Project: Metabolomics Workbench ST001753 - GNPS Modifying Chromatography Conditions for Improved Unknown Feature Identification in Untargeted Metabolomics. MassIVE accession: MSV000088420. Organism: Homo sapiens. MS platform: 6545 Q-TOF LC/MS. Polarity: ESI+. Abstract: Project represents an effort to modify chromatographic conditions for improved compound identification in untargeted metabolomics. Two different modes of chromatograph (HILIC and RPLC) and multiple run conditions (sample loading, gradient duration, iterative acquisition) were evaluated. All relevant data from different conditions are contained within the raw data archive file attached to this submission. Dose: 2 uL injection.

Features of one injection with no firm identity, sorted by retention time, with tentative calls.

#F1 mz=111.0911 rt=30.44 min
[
70.065  100 C4H8N+ (loss of C2H3N);
43.054  68 C3H7+ (loss of C3H4N2);
41.039  44 C3H5+ (loss of C3H6N2);
111.092  43 precursor;
83.061  25 C4H7N2+ (loss of C2H4);
83.084  25;
69.069  20 C5H9+ (loss of CH2N2);
82.052  19;
43.018  17;
55.054  15 C4H7+ (loss of C2H4N2);
69.043  6;
58.064  5 C3H8N+ (loss of C3H3N);
42.033  4 C2H4N+ (loss of C4H7N)
]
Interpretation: Best ion formula, uncertain: C6H11N2+. This spectrum alone may not be enough to confirm it.

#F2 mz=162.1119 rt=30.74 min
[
43.019  100;
85.029  82 C4H5O2+ (loss of C3H11NO);
60.081  75 C3H10N+;
103.040  73;
102.092  59 C5H12NO+ (loss of C2H4O2);
162.112  52 precursor;
72.080  43 C4H10N+ (loss of C3H6O3);
107.048  35;
45.034  33 C2H5O+;
58.064  32 C3H8N+;
121.051  18;
66.033  16 C4H4N+ (loss of C3H12O3);
69.032  11;
72.045  8 C3H6NO+ (loss of C4H10O2);
102.115  4;
107.090  2
]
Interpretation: Ion formula C7H16NO3+; adduct and structure open. Likely class: Organonitrogen compounds.

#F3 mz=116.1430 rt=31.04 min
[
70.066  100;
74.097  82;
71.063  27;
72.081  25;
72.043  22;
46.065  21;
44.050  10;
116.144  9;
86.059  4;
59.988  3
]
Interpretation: Best ion formula, uncertain: C7H18N+. This spectrum alone may not be enough to confirm it. Much of the strong signal is not assigned to this ion.

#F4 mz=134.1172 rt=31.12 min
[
86.097  100 C5H12N+ (loss of CH4O2);
58.065  13 C3H8N+ (loss of C3H8O2);
134.117  12 precursor;
64.927  11;
116.106  7 C6H14NO+ (loss of H2O);
105.955  5;
90.090  4 C4H12NO+ (loss of C2H4O);
80.046  4;
93.051  2;
87.076  1
]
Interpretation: Ion C6H16NO2+, likely [M+H]+ of C6H15NO2; structure open.

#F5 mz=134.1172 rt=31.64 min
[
86.096  100 C5H12N+ (loss of CH4O2);
64.928  20;
90.092  20 C4H12NO+ (loss of C2H4O);
45.034  9 C2H5O+ (loss of C4H11NO);
105.953  6;
80.048  6;
62.928  4;
134.118  4 precursor;
86.878  3;
69.933  2
]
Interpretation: Ion C6H16NO2+, likely [M+H]+ of C6H15NO2; structure open.

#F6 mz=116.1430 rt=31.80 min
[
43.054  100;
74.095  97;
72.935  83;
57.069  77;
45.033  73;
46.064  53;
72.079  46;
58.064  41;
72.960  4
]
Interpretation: Tentatively Heptylamine, CCCCCCCN (C7H17N, [M+H]+).

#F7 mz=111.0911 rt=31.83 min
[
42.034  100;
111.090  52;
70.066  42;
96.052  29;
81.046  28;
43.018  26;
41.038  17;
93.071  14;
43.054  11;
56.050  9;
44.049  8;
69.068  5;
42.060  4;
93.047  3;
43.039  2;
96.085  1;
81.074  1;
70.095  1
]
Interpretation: Low-mass fragments fit 70.066 C4H8N+, 56.050 C3H6N+, 44.049 C2H6N+, 43.054 C3H7+, 42.034 C2H4N+, 41.038 C3H5+. Possible markers: 70.066 (proline immonium). Formula candidates: C6H11N2+ (score 0.48, explains 49%).

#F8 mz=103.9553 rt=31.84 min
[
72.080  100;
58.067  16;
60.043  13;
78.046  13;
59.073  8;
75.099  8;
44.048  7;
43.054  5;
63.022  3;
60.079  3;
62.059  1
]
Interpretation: No annotation.

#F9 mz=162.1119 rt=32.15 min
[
60.082  100;
162.112  86 precursor;
85.028  82 C4H5O2+ (loss of C3H11NO);
102.091  66 C5H12NO+ (loss of C2H4O2);
103.040  59;
43.018  31 C2H3O+;
135.089  23;
95.074  18;
41.040  14;
134.064  5;
85.065  4;
59.072  3
]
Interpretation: Ion formula C7H16NO3+; adduct and structure open. Likely class: Organonitrogen compounds.

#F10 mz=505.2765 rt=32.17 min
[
505.275  100 precursor;
212.104  19;
359.168  11 C13H23N6O6+;
430.208  7 C21H28N5O5+ (loss of C3H9NO);
448.221  6;
100.113  6 C6H14N+;
58.066  5;
431.212  5;
167.080  5;
155.082  4 C7H11N2O2+;
89.104  4;
284.103  4 C15H14N3O3+;
343.173  4 C13H23N6O5+;
120.079  4;
419.979  4;
488.251  3 C24H34N5O6+ (loss of NH3);
243.120  3 C8H15N6O3+;
301.143  3 C18H21O4+
]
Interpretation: Best ion formula, uncertain: C24H37N6O6+.

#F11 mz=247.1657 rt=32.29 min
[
124.087  100 C6H10N3+;
98.069  18;
95.087  17;
148.087  10 C8H10N3+ (loss of C4H9N3);
83.058  9;
121.101  9;
230.100  6;
125.092  6;
232.151  5;
165.114  2;
232.171  1;
98.096  1
]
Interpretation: Best ion formula, uncertain: C12H19N6+. Another ion of the same compound would help confirm this.

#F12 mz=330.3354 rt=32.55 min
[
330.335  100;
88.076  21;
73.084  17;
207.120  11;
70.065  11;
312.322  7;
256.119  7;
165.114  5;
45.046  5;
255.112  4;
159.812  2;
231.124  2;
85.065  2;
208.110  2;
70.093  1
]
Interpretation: Ion formula C20H44NO2+; adduct and structure open.

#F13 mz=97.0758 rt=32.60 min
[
56.050  100 C3H6N+ (loss of C2H3N);
70.065  54 C4H8N+ (loss of HCN);
97.076  44 precursor;
41.038  30 C3H5+ (loss of C2H4N2);
43.056  25;
42.033  24 C2H4N+ (loss of C3H5N);
80.046  21;
70.094  3
]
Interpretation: Ion formula C5H9N2+; adduct and structure open. Likely class: Azoles. A better scan would help confirm this.

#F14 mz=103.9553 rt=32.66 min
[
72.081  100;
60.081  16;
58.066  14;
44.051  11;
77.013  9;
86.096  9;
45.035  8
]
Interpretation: No confident match or formula.

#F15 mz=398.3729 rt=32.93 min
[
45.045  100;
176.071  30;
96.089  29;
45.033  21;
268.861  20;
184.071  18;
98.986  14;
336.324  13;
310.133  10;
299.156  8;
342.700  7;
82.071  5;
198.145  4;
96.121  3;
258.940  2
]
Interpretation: Low-mass fragments fit 45.033 C2H5O+. Formula candidates: C23H48N3O2+ (score 0.19, explains 41%).

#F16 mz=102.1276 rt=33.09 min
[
56.050  100;
58.065  96 C3H8N+ (loss of C3H8);
41.039  89 C3H5+ (loss of C3H11N);
102.128  82 precursor;
74.097  79 C4H12N+ (loss of C2H4);
43.055  49 C3H7+ (loss of C3H9N);
46.065  28 C2H8N+ (loss of C4H8);
84.044  27;
57.055  18;
72.080  15 C4H10N+ (loss of C2H6);
60.082  13 C3H10N+ (loss of C3H6);
44.050  9 C2H6N+ (loss of C4H10);
85.029  6;
56.078  2
]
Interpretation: Ion C6H16N+, likely [M+H]+ of C6H15N; structure open. Likely class: Organonitrogen compounds.
Structure candidates for C6H15N [M+H]+, most likely first: hexylamine, CCCCCCN, p=15%; Dipropylamine, CCCNCCC, p=4%; not listed, p=81%

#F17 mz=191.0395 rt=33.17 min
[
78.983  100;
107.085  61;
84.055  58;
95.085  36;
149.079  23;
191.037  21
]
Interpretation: Unknown.

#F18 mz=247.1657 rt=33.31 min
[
124.088  100 C6H10N3+;
42.035  48;
149.090  10;
165.111  6;
189.110  6;
202.104  3;
191.981  2;
42.060  2;
191.090  1
]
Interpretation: Best ion formula, uncertain: C12H19N6+. Another ion of the same compound would help confirm this.

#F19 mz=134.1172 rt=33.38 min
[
86.096  100 C5H12N+ (loss of CH4O2);
64.927  23;
105.953  15;
45.033  11 C2H5O+ (loss of C4H11NO);
42.034  6 C2H4N+ (loss of C4H12O2);
72.081  5 C4H10N+ (loss of C2H6O2);
107.058  5;
116.106  4;
59.050  3;
119.078  2;
83.995  2;
73.089  2;
44.050  1
]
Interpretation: Ion C6H16NO2+, likely [M+H]+ of C6H15NO2; structure open.

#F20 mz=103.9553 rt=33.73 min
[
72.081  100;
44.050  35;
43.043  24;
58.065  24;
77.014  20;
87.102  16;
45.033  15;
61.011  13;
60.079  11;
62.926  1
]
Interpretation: No confident match or formula.

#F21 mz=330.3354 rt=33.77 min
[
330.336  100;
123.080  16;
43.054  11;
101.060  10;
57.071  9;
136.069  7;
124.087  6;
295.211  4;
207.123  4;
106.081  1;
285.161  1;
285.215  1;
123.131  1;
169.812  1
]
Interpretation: Best ion formula, uncertain: C20H44NO2+.

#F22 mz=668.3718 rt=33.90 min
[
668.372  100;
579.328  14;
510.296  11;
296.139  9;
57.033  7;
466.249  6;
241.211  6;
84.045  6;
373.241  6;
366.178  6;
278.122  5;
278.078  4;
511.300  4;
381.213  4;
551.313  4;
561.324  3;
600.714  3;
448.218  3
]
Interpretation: Low-mass fragments fit 84.045 C4H6NO+, 57.033 C3H5O+. Possible markers: 84.045 (glutamate or glutamine fragment).

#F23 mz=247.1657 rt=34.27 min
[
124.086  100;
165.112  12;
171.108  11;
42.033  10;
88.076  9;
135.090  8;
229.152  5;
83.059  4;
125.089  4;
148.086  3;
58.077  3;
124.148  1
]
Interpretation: Best ion formula, uncertain: C12H19N6+. Another ion of the same compound would help confirm this.

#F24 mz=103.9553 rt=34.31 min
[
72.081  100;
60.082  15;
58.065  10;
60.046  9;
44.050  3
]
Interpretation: Not annotated.

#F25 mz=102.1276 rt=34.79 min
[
58.065  100 C3H8N+ (loss of C3H8);
102.127  52 precursor;
41.039  27 C3H5+ (loss of C3H11N);
74.096  24 C4H12N+ (loss of C2H4);
84.080  20;
44.050  18 C2H6N+ (loss of C4H10);
59.072  15;
56.049  11;
42.034  11;
87.066  10;
43.053  9 C3H7+ (loss of C3H9N);
60.071  6;
72.080  5 C4H10N+ (loss of C2H6);
46.064  3;
84.106  1
]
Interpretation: Ion C6H16N+, likely [M+H]+ of C6H15N; structure open. Likely class: Organonitrogen compounds. A better scan would help confirm this.
Structure candidates for C6H15N [M+H]+, most likely first: hexylamine, CCCCCCN, p=18%; not listed, p=82%
